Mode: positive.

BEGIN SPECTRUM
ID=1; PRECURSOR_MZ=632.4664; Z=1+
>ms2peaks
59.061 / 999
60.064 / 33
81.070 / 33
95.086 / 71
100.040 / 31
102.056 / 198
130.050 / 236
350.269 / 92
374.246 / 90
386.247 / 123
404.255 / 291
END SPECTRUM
By mass alone: 130.050 C5H8NO3+, 102.056 C4H8NO2+, 95.086 C7H11+, 59.061 C2H7N2+. Formula candidates: C36H62N3O6+ (score 0.09, explains 97%). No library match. RT 10.1 min.

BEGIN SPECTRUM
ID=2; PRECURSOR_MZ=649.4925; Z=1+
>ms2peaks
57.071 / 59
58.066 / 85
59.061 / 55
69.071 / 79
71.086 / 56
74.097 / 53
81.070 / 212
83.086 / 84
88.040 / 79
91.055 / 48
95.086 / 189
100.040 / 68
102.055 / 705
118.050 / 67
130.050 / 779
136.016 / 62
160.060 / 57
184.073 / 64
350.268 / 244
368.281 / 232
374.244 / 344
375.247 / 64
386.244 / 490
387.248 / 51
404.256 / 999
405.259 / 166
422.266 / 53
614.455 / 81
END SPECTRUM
By mass alone: 130.050 C5H8NO3+, 118.050 C4H8NO3+, 102.055 C4H8NO2+, 100.040 C4H6NO2+, 95.086 C7H11+, 88.040 C3H6NO2+, 83.086 C6H11+, 81.070 C6H9+, 74.097 C4H12N+, 71.086 C5H11+, 69.071 C5H9+, 59.061 C2H7N2+, 58.066 C3H8N+, 57.071 C4H9+. Formula candidates: C34H70N2O7P+ (score 0.19, explains 97%). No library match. RT 10.2 min.

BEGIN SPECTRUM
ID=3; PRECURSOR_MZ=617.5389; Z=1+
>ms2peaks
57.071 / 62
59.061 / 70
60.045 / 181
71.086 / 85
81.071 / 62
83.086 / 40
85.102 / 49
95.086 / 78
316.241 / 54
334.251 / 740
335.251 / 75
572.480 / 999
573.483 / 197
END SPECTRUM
By mass alone: 95.086 C7H11+, 81.071 C6H9+, 71.086 C5H11+, 60.045 C2H6NO+, 59.061 C2H7N2+, 57.071 C4H9+. Formula: undetermined. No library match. RT 10.2 min.

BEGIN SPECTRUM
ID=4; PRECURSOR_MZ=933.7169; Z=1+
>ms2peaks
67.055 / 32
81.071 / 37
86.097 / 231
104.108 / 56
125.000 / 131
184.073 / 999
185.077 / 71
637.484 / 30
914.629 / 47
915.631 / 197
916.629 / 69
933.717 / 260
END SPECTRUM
By mass alone: 104.108 C5H14NO+, 86.097 C5H12N+. Formula: undetermined. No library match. RT 10.2 min.

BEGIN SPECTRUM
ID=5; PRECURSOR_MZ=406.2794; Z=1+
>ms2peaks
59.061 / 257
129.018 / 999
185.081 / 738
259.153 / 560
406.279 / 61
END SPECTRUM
[M+NH4]+ of C20H36O7; a weak lead is CCCCCCOC(=O)C(O)(CC(=O)OCCCC)CC(=O)OCCCC or something close to it. RT 10.3 min.
Assigned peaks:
  406.279 = C20H40NO7+ (precursor)
  259.153 = C13H23O5+ (C7H17NO2 lost)
  185.081 = C9H13O4+
  129.018 = C5H5O4+
Chance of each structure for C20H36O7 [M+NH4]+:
  CCCCCCOC(=O)C(O)(CC(=O)OCCCC)CC(=O)OCCCC 0.05
  tributyl 2-ethoxypropane-1,2,3-tricarboxylate, CCCCOC(=O)CC(CC(=O)OCCCC)(OCC)C(=O)OCCCC 0.05
  not listed 0.90

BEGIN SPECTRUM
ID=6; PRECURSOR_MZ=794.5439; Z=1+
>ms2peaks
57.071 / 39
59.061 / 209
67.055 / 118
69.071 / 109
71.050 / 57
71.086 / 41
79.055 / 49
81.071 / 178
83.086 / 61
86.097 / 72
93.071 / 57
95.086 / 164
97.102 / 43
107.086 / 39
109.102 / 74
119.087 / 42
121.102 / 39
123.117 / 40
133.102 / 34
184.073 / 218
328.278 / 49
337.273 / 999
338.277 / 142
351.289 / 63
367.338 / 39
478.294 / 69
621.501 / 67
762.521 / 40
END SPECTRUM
By mass alone: 109.102 C8H13+, 95.086 C7H11+, 93.071 C7H9+, 86.097 C5H12N+, 83.086 C6H11+, 81.071 C6H9+, 71.050 C4H7O+, 69.071 C5H9+, 67.055 C5H7+, 59.061 C2H7N2+. Formula: undetermined. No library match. RT 10.3 min.

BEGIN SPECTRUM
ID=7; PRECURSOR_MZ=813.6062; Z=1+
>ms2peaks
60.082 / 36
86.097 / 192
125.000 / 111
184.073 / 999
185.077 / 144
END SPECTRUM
Best ion formula, uncertain: C45H86N2O8P+. Another ion of the same compound would help confirm this. RT 10.4 min.
Assigned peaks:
  125.000 = C2H6O4P+
  86.097 = C5H12N+

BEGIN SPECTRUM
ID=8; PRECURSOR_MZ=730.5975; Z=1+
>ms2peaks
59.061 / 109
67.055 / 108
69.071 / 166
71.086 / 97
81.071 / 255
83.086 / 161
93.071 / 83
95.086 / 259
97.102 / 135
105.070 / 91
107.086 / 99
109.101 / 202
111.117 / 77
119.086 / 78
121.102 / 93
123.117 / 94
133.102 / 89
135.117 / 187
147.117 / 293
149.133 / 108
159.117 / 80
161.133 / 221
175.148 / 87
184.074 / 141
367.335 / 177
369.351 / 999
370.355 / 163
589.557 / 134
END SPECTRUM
Formula candidates: C45H80NO6+ (score 0.69, explains 91%). If right, neutral C45H76O6, [M+NH4]+. Under C45H80NO6+: fragments: 589.557 C39H73O3+, 369.351 C27H45+, 367.335 C27H43+, 175.148 C13H19+, 161.133 C12H17+, 159.117 C12H15+, 149.133 C11H17+, 147.117 C11H15+, 135.117 C10H15+, 133.102 C10H13+, 123.117 C9H15+, 121.102 C9H13+, 119.086 C9H11+, 111.117 C8H15+, 109.101 C8H13+, 107.086 C8H11+, 105.070 C8H9+, 97.102 C7H13+, 95.086 C7H11+, 93.071 C7H9+, 83.086 C6H11+, 81.071 C6H9+, 71.086 C5H11+, 69.071 C5H9+, 67.055 C5H7+. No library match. RT 10.4 min.

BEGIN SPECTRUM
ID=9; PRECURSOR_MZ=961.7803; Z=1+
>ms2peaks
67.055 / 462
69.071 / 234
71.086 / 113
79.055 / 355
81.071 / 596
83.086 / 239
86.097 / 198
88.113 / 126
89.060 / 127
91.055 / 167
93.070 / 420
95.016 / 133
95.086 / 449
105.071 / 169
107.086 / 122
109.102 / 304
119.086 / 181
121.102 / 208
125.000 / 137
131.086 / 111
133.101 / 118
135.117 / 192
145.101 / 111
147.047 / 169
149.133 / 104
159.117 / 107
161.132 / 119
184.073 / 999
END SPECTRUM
By mass alone: 159.117 C12H15+, 149.133 C11H17+, 145.101 C11H13+, 135.117 C10H15+, 133.101 C10H13+, 131.086 C10H11+, 121.102 C9H13+, 119.086 C9H11+, 109.102 C8H13+, 107.086 C8H11+, 105.071 C8H9+, 95.086 C7H11+, 93.070 C7H9+, 91.055 C7H7+, 89.060 C4H9O2+, 88.113 C5H14N+, 86.097 C5H12N+, 83.086 C6H11+, 81.071 C6H9+, 79.055 C6H7+, 71.086 C5H11+, 69.071 C5H9+, 67.055 C5H7+. Commonly read as 91.055 (benzyl or tropylium), though other structures fit. Formula: undetermined. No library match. RT 10.5 min.

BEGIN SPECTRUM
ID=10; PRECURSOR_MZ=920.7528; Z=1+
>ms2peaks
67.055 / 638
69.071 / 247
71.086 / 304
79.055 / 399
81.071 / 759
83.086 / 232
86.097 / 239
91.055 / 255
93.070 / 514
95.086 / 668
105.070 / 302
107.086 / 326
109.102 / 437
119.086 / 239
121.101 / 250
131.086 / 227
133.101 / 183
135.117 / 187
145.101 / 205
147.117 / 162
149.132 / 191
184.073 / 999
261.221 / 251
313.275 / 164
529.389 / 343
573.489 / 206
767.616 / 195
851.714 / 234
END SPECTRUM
By mass alone: 149.132 C11H17+, 147.117 C11H15+, 145.101 C11H13+, 135.117 C10H15+, 133.101 C10H13+, 131.086 C10H11+, 121.101 C9H13+, 119.086 C9H11+, 109.102 C8H13+, 107.086 C8H11+, 105.070 C8H9+, 95.086 C7H11+, 93.070 C7H9+, 91.055 C7H7+, 86.097 C5H12N+, 83.086 C6H11+, 81.071 C6H9+, 79.055 C6H7+, 71.086 C5H11+, 69.071 C5H9+, 67.055 C5H7+. Commonly read as 91.055 (benzyl or tropylium), though other structures fit. Formula: undetermined. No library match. RT 10.5 min.

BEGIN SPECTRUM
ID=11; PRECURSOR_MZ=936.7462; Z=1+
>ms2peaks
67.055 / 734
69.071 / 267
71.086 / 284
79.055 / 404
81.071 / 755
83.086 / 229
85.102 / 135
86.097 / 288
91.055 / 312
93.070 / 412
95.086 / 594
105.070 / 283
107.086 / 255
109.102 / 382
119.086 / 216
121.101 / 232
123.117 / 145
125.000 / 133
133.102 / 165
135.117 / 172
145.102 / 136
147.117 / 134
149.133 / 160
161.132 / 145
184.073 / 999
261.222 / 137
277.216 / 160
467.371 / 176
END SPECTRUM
By mass alone: 149.133 C11H17+, 147.117 C11H15+, 145.102 C11H13+, 135.117 C10H15+, 133.102 C10H13+, 123.117 C9H15+, 121.101 C9H13+, 119.086 C9H11+, 109.102 C8H13+, 107.086 C8H11+, 105.070 C8H9+, 95.086 C7H11+, 93.070 C7H9+, 91.055 C7H7+, 86.097 C5H12N+, 85.102 C6H13+, 83.086 C6H11+, 81.071 C6H9+, 79.055 C6H7+, 71.086 C5H11+, 69.071 C5H9+, 67.055 C5H7+. Commonly read as 91.055 (benzyl or tropylium), though other structures fit. Formula: undetermined. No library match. RT 10.5 min.

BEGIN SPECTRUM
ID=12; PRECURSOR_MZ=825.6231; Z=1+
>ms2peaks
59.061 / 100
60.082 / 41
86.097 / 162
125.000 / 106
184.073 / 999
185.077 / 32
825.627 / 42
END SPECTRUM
By mass alone: 86.097 C5H12N+, 59.061 C2H7N2+. Formula: undetermined. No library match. RT 10.5 min.

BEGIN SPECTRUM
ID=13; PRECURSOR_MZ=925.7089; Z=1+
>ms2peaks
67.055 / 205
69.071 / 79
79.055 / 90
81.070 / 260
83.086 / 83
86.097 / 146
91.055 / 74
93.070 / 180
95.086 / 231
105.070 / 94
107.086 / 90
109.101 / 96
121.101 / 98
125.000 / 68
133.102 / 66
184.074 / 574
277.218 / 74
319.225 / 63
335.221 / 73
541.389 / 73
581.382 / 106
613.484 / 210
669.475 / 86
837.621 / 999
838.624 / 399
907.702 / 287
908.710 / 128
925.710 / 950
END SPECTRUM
Precursor loses H2O to 907.702. By mass alone: 133.102 C10H13+, 121.101 C9H13+, 109.101 C8H13+, 107.086 C8H11+, 105.070 C8H9+, 95.086 C7H11+, 93.070 C7H9+, 91.055 C7H7+, 86.097 C5H12N+, 83.086 C6H11+, 81.070 C6H9+, 79.055 C6H7+, 69.071 C5H9+, 67.055 C5H7+. Formula: undetermined. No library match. RT 10.5 min.

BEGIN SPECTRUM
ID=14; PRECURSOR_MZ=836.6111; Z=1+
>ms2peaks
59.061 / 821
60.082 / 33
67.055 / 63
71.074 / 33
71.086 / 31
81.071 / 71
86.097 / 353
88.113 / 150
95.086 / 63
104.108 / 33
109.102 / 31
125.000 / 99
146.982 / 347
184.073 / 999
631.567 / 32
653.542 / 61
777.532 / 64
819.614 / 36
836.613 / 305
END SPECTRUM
Best ion formula, uncertain: C46H88NNaO8P+. Class: Glycerophospholipids. A better scan would help confirm this. RT 10.5 min.
Assigned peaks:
  836.613 = C46H88NNaO8P+ (precursor)
  146.982 = C2H5NaO4P+
  95.086 = C7H11+
  88.113 = C5H14N+
  86.097 = C5H12N+
  81.071 = C6H9+
  67.055 = C5H7+

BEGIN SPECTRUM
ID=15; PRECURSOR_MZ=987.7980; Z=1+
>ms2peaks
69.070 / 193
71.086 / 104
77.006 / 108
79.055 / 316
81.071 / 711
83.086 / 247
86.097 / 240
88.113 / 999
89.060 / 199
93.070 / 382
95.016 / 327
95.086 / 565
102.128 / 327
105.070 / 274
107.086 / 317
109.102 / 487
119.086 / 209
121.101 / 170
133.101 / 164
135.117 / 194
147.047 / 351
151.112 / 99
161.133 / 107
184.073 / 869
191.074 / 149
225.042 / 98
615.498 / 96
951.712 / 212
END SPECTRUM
By mass alone: 161.133 C12H17+, 135.117 C10H15+, 133.101 C10H13+, 121.101 C9H13+, 119.086 C9H11+, 109.102 C8H13+, 107.086 C8H11+, 105.070 C8H9+, 102.128 C6H16N+, 95.086 C7H11+, 93.070 C7H9+, 89.060 C4H9O2+, 88.113 C5H14N+, 86.097 C5H12N+, 83.086 C6H11+, 81.071 C6H9+, 79.055 C6H7+, 71.086 C5H11+, 69.070 C5H9+. Commonly read as 89.060 (polyethylene glycol unit), though other structures fit. Formula: undetermined. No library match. RT 10.5 min.

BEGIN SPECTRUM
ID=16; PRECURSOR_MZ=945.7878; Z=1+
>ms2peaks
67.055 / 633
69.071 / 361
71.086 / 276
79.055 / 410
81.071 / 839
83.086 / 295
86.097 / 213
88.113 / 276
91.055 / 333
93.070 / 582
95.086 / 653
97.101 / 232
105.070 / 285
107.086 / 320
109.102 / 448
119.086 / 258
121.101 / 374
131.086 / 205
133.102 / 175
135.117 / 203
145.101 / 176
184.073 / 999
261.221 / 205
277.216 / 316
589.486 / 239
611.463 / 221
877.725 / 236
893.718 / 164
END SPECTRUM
Precursor loses C5H8 to 877.725. By mass alone: 145.101 C11H13+, 135.117 C10H15+, 133.102 C10H13+, 131.086 C10H11+, 121.101 C9H13+, 119.086 C9H11+, 109.102 C8H13+, 107.086 C8H11+, 105.070 C8H9+, 97.101 C7H13+, 95.086 C7H11+, 93.070 C7H9+, 91.055 C7H7+, 88.113 C5H14N+, 86.097 C5H12N+, 83.086 C6H11+, 81.071 C6H9+, 79.055 C6H7+, 71.086 C5H11+, 69.071 C5H9+, 67.055 C5H7+. Commonly read as 91.055 (benzyl or tropylium), though other structures fit. Formula: undetermined. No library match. RT 10.5 min.

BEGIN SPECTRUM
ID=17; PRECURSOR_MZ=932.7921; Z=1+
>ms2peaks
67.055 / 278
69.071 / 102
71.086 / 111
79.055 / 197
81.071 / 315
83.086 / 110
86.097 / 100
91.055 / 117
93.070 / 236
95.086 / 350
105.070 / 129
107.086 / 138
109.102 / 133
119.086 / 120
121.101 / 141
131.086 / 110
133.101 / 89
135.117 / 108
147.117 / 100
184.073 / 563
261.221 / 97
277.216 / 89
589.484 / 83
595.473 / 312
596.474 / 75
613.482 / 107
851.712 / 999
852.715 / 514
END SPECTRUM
By mass alone: 147.117 C11H15+, 135.117 C10H15+, 133.101 C10H13+, 131.086 C10H11+, 121.101 C9H13+, 119.086 C9H11+, 109.102 C8H13+, 107.086 C8H11+, 105.070 C8H9+, 95.086 C7H11+, 93.070 C7H9+, 91.055 C7H7+, 86.097 C5H12N+, 83.086 C6H11+, 81.071 C6H9+, 79.055 C6H7+, 71.086 C5H11+, 69.071 C5H9+, 67.055 C5H7+. Formula: undetermined. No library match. RT 10.5 min.

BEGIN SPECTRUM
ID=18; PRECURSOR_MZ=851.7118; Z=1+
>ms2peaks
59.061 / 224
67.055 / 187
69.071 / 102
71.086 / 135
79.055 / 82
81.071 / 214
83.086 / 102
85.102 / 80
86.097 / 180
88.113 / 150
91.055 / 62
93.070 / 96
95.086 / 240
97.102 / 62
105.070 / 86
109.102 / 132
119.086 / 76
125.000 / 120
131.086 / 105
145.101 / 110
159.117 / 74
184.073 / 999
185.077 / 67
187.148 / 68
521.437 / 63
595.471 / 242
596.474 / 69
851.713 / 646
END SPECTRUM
By mass alone: 159.117 C12H15+, 145.101 C11H13+, 131.086 C10H11+, 119.086 C9H11+, 109.102 C8H13+, 105.070 C8H9+, 97.102 C7H13+, 95.086 C7H11+, 93.070 C7H9+, 91.055 C7H7+, 88.113 C5H14N+, 86.097 C5H12N+, 85.102 C6H13+, 83.086 C6H11+, 81.071 C6H9+, 79.055 C6H7+, 71.086 C5H11+, 69.071 C5H9+, 67.055 C5H7+, 59.061 C2H7N2+. Formula: undetermined. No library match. RT 10.5 min.

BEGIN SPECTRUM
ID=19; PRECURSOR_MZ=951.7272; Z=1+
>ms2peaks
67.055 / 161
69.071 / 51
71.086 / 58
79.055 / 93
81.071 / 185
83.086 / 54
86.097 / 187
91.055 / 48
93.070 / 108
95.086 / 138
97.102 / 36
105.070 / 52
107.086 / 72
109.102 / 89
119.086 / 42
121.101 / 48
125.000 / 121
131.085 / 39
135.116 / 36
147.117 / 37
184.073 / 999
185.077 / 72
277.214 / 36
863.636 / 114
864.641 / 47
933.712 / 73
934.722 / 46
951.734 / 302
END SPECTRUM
By mass alone: 109.102 C8H13+, 107.086 C8H11+, 105.070 C8H9+, 95.086 C7H11+, 93.070 C7H9+, 86.097 C5H12N+, 83.086 C6H11+, 81.071 C6H9+, 79.055 C6H7+, 71.086 C5H11+, 69.071 C5H9+, 67.055 C5H7+. Formula: undetermined. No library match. RT 10.6 min.

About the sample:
Organism: Homo sapiens
Extract: chloroform/methanol (2:1)
Material: plasma
Study: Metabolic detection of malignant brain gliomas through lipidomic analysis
